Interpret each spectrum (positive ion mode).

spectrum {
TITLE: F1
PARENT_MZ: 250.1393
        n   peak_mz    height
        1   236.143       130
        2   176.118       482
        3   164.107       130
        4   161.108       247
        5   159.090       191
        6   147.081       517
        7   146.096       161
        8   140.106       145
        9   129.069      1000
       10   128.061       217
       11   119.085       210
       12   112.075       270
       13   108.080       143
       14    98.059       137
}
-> Formula candidates: C14H20NO3+ (75% of fragment height). It comes off at 3.2 min.

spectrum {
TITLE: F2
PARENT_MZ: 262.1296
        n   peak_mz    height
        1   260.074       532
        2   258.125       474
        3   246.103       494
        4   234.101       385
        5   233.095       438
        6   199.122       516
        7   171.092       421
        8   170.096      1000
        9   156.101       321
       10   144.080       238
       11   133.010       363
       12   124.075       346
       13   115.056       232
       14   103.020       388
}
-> No confident match or formula. It comes off at 3.0 min.

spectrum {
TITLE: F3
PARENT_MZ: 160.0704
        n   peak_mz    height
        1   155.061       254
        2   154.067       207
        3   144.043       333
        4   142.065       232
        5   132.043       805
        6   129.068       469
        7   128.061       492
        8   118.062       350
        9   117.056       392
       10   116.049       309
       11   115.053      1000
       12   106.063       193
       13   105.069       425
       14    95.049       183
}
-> Unknown. It comes off at 3.2 min.

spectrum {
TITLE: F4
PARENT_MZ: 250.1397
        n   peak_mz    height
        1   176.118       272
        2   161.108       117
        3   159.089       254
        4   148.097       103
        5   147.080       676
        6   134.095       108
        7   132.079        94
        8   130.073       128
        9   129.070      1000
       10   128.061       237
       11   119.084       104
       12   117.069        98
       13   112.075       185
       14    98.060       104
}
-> Formula candidates: C14H20NO3+ (81% of fragment height). It comes off at 3.3 min.

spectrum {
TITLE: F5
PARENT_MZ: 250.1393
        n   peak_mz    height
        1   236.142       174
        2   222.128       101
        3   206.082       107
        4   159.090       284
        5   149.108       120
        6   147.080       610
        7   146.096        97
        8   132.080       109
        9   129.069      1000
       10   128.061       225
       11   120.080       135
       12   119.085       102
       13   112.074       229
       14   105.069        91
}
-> Formula candidates: C14H20NO3+ (86% of fragment height). It comes off at 3.4 min.

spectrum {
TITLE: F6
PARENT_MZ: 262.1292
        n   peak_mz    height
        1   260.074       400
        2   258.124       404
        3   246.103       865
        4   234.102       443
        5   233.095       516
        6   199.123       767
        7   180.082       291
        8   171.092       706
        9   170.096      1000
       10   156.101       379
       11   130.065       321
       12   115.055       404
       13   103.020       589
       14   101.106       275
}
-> By mass alone: 101.106 C5H13N2+. It comes off at 3.1 min.

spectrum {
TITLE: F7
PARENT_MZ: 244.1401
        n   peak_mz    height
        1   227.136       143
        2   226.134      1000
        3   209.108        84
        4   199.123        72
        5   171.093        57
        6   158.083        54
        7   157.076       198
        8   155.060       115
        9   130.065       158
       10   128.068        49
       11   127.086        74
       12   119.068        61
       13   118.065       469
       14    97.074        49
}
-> Formula candidates: C14H18N3O+ (87% of fragment height). It comes off at 3.3 min.

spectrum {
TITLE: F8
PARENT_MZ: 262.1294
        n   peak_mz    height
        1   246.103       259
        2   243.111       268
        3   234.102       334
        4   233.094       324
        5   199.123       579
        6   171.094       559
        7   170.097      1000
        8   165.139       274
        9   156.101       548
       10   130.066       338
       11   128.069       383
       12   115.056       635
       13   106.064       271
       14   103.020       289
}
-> By mass alone: 165.139 C10H17N2+. It comes off at 2.8 min.

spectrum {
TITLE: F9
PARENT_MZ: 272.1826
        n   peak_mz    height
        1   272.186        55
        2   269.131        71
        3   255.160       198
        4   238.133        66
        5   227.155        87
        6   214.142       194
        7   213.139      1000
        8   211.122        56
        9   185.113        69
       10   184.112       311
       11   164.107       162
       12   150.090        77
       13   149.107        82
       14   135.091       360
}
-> Unknown. It comes off at 2.9 min.

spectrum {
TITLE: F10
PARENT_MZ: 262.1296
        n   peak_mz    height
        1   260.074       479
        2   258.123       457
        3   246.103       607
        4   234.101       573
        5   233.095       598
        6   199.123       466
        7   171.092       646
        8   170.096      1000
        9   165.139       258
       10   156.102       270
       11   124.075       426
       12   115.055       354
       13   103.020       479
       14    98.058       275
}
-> By mass alone: 165.139 C10H17N2+. It comes off at 3.0 min.

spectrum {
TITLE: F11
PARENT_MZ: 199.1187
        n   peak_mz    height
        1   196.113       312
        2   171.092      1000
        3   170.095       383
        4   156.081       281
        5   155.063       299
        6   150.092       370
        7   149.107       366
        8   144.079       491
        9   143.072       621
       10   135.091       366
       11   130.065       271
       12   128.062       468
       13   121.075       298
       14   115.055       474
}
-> Unassigned. It comes off at 3.3 min.

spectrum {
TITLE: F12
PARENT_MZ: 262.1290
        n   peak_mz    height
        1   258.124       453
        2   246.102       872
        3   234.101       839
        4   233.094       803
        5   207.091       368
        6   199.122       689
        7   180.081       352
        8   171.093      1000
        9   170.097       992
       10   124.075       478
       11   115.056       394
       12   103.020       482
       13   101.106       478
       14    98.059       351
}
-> By mass alone: 101.106 C5H13N2+. It comes off at 3.1 min.

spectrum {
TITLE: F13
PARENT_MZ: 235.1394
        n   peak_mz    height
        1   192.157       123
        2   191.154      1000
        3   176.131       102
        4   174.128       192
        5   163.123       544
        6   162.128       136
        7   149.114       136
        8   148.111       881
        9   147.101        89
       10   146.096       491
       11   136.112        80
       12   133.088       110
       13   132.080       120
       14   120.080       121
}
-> Peaks explained: 191.154 C12H19N2+, 163.123 C10H15N2+, 148.111 C10H14N+. Likely formula C13H18N2O2 ([M+H]+, ion C13H19N2O2+). (p = 0.79). It comes off at 3.2 min.

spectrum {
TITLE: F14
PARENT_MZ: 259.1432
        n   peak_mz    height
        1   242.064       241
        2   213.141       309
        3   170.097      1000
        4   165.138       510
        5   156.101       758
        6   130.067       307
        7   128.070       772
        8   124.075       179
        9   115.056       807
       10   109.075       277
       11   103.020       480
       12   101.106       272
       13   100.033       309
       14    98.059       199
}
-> By mass alone: 165.138 C10H17N2+, 101.106 C5H13N2+. It comes off at 2.7 min.

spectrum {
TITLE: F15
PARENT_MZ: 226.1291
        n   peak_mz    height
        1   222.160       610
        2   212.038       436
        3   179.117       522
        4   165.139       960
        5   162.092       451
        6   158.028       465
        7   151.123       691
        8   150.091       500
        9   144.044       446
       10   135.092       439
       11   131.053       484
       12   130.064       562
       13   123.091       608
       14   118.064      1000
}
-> By mass alone: 165.139 C10H17N2+, 151.123 C9H15N2+. It comes off at 3.3 min.

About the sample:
Organism: Photorhabdus or Xenorhabdus
MS platform: impact
Preparation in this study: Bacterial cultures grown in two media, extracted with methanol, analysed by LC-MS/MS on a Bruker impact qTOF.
Method: Bruker impact qTOF LC-MS/MS
Material: bacterial culture extract
Extract: methanol
Data set: PhotoXeno Thai screen
Accession: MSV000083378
